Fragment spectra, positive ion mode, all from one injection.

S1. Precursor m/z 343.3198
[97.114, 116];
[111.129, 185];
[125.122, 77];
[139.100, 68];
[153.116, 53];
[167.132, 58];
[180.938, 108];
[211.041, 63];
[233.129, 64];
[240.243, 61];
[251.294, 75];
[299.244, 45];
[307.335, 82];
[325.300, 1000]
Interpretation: Best ion formula, uncertain: C21H43O3+. A better scan would help confirm this. Some main peaks are unassigned, so the spectrum may be mixed. tR 1750 s.

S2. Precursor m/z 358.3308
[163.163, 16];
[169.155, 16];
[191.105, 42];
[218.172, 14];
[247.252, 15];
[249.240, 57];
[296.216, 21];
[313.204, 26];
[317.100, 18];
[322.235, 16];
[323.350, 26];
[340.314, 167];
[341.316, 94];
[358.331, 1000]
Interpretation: Best ion formula, uncertain: C21H44NO3+. A better scan would help confirm this. tR 1773 s.

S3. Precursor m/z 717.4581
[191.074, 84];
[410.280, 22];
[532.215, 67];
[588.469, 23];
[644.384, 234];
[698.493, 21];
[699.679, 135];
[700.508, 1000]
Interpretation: Best ion formula, uncertain: C42H61N4O6+. A better scan would help confirm this. Some main peaks are unassigned, so the spectrum may be mixed. tR 1796 s.

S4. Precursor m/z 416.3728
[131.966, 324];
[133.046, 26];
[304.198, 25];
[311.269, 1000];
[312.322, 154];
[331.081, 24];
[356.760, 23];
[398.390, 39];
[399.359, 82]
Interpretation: The ion is C24H50NO4+. A better scan would help confirm this. tR 1927 s.

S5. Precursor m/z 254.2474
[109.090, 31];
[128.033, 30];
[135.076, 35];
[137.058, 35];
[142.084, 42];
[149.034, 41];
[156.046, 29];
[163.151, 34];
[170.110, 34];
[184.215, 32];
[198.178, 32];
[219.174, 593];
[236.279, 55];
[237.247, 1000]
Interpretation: The ion is C16H32NO+. A better scan would help confirm this. tR 2336 s.

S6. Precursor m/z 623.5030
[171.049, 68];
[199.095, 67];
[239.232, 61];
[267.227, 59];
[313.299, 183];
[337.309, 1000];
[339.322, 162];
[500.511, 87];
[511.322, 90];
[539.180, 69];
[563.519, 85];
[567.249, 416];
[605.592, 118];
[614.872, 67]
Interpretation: Best ion formula, uncertain: C41H67O4+. tR 2424 s.
Fragment ions: 337.309 C22H41O2+

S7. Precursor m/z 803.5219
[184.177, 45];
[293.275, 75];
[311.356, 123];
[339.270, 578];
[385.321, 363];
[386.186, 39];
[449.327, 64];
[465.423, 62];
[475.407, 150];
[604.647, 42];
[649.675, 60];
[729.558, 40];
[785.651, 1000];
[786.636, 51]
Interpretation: Best ion formula, uncertain: C46H76O9P+. tR 2467 s.

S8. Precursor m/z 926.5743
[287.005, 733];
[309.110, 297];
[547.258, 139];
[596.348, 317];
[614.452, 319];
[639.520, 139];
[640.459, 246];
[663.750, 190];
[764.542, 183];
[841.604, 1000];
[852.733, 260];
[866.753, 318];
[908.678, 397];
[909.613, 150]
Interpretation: Best ion formula, uncertain: C49H85NO13P+. tR 2561 s.

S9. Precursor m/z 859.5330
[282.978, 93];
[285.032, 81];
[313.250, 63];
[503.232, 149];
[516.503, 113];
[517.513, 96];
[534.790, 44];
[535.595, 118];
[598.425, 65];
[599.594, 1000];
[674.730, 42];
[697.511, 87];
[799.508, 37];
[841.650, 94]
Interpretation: Best ion formula, uncertain: C45H80O13P+. A better scan would help confirm this. Some main peaks are unassigned, so the spectrum may be mixed. tR 2607 s.

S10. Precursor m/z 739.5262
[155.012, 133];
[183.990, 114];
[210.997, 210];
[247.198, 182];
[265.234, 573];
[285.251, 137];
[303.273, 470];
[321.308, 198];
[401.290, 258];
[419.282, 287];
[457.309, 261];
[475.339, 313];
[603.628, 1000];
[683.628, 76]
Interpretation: Best ion formula, uncertain: C42H76O8P+. This ion alone may not settle the call. tR 2893 s.

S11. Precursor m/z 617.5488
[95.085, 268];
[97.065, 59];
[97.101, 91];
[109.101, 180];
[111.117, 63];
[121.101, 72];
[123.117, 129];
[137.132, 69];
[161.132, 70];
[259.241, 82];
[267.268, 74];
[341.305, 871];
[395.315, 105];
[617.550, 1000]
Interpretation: Best ion formula, uncertain: C40H73O4+. tR 3163 s.
Fragment ions: 95.085 C7H11+; 97.065 C6H9O+; 97.101 C7H13+; 109.101 C8H13+; 111.117 C8H15+; 121.101 C9H13+; 123.117 C9H15+; 137.132 C10H17+; 161.132 C12H17+; 259.241 C19H31+; 267.268 C18H35O+; 341.305 C21H41O3+; 395.315 C24H43O4+; 617.550 C40H73O4+ (precursor)

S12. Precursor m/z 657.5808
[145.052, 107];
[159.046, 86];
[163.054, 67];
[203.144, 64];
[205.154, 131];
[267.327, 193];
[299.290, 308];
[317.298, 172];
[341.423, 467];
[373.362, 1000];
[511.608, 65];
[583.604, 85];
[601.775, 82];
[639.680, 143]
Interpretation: The ion is C43H77O4+. A better scan would help confirm this. tR 3273 s.

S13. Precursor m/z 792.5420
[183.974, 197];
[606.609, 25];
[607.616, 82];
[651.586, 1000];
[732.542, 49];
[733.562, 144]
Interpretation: Best ion formula, uncertain: C43H78NNaO8P+. The selected precursor is its M+2 isotope peak. tR 3392 s.

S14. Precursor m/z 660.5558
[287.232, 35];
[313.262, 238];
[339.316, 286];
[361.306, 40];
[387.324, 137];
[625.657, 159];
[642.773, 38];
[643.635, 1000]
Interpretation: Best ion formula, uncertain: C41H74NO5+. Some main peaks are unassigned, so the spectrum may be mixed. tR 3554 s.

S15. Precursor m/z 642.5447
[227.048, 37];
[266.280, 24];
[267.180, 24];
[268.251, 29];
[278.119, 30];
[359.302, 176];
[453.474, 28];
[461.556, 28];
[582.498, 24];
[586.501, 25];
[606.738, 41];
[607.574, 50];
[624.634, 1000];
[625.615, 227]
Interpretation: Best ion formula, uncertain: C41H72NO4+. tR 3594 s.

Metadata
Source: Homo sapiens
Instrument: LTQ Orbitrap Velos
Study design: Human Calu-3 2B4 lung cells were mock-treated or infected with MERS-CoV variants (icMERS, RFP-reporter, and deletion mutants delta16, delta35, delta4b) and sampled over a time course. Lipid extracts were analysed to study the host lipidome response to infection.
Material: Calu-3 2B4 cells
Treatment: icMERS-CoV infection
Method: lipidomics, positive mode
Time: 24 hours
Study: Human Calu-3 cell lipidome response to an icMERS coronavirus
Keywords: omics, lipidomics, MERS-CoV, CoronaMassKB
